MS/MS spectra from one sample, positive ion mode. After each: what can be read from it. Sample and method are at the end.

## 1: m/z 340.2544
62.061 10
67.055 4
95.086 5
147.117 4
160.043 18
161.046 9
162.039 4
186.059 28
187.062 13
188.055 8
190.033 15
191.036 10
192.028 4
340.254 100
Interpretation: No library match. Formula: undetermined. Fragments with one fitting formula: 95.086 C7H11+, 67.055 C5H7+, 62.061 C2H8NO+. Eluted at 307 s.

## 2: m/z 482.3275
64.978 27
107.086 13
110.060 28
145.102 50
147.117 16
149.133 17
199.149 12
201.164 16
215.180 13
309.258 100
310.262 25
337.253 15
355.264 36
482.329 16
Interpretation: Likely formula C30H43NO4 ([M+H]+, ion C30H44NO4+). Likely class: Steroids and steroid derivatives. Confidence 0.75. Eluted at 315 s.
Candidates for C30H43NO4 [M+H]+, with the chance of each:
  CC(CCC(=O)Nc1ccccc1O)C1CCC2C3CCC4CC(O)CCC4(C)C3CC(=O)C12C (in silico): 7%
  CC(CCC(=O)Nc1ccc(O)cc1)C1CCC2C3CCC4CC(O)CCC4(C)C3CC(=O)C12C (in silico): 6%
  something else: 87%
Peaks:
  107.086 C8H11+
  110.060 C6H8NO+
  145.102 C11H13+
  147.117 C11H15+
  149.133 C11H17+
  199.149 C15H19+
  201.164 C15H21+
  215.180 C16H23+
  309.258 C23H33+
  337.253 C24H33O+
  355.264 C24H35O2+
  482.329 C30H44NO4+ (precursor)

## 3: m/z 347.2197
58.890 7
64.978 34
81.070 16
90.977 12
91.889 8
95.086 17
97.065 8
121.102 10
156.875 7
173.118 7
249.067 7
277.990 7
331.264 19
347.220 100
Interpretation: Tentative composition C19H32NaO4+. Another ion of the same compound would help confirm this. Eluted at 309 s.

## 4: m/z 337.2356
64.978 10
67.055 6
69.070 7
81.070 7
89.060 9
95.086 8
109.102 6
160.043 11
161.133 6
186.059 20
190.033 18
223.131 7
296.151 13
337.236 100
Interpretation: The ion is C18H34NaO4+. Another ion of the same compound would help confirm this. Eluted at 306 s.

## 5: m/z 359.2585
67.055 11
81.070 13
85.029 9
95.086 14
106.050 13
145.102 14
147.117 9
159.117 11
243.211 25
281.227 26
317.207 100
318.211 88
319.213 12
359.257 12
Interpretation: The ion is C23H35O3+. Some main peaks are unassigned, so the spectrum may be mixed. Eluted at 319 s.

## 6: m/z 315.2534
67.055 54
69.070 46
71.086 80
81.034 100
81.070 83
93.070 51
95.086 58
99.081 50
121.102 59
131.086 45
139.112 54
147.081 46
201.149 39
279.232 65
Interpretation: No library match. Formula: undetermined. Losses from the precursor: 2 H2O to 279.232. Fragments with one fitting formula: 139.112 C9H15O+, 99.081 C6H11O+, 95.086 C7H11+, 93.070 C7H9+, 81.070 C6H9+, 81.034 C5H5O+, 71.086 C5H11+, 69.070 C5H9+, 67.055 C5H7+. Eluted at 304 s.

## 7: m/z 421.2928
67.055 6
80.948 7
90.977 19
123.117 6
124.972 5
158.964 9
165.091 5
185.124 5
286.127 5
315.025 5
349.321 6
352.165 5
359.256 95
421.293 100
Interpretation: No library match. Candidate ion formulas, none certain: C20H41N2O7+ (score 0.08, explains 44%). Fragments with one fitting formula: 123.117 C9H15+, 67.055 C5H7+. Eluted at 312 s.

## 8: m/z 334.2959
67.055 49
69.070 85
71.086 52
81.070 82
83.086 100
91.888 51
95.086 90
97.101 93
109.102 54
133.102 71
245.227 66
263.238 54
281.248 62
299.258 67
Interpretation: Likely 9,10-Dihydroxystearic acid, CCCCCCCCC(O)C(O)CCCCCCCC(=O)O or a close isomer (C18H36O4, [M+NH4]+). Likely class: Fatty Acyls. Confidence 0.88. Eluted at 301 s.
Candidates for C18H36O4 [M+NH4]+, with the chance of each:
  9,10-Dihydroxystearic acid, CCCCCCCCC(O)C(O)CCCCCCCC(=O)O: 47%
  9,18-dihydroxyoctadecanoic acid, O=C(O)CCCCCCCC(O)CCCCCCCCCO: 5%
  10,11-dihydroxy stearic acid, CCCCCCCC(O)C(O)CCCCCCCCC(=O)O: 4%
  10,18-dihydroxyoctadecanoic acid, O=C(O)CCCCCCCCC(O)CCCCCCCCO: 4%
  8,10-dihydroxyoctadecanoic acid, CCCCCCCCC(O)CC(O)CCCCCCC(=O)O: 3%
  something else: 37%
Peaks:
  67.055 C5H7+
  69.070 C5H9+
  71.086 C5H11+
  81.070 C6H9+
  83.086 C6H11+
  95.086 C7H11+
  97.101 C7H13+
  109.102 C8H13+
  133.102 C10H13+
  245.227 C18H29+ loss of H11NO4
  263.238 C18H31O+ loss of H9NO3
  281.248 C18H33O2+ loss of 2 H2O + NH3
  299.258 C18H35O3+ loss of H2O + NH3

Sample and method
Acquired on: maXis II
Run type: standard
Data set: Foodomics - Workshop Dataset
Repository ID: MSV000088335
